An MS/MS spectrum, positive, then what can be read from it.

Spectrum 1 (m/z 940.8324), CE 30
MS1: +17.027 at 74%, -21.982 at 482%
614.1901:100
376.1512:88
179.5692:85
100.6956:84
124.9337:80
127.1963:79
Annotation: Best ion formula, uncertain: C60H110NO6+. Much of the strong signal is not assigned to this ion. Retention time: 1407 s.

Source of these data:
Source: Caenorhabditis elegans
Mass spectrometer: Thermo Orbitrap ID-X Tribrid
Material: whole worms (day 1 adults)
Medium: NGM plates with OP50, 51 mM NaCl
Genotype: wild type
Method: positive mode lipidomics, C18
Time: day 1 adult
Sample: sample source: C.Elegans tissue
Project: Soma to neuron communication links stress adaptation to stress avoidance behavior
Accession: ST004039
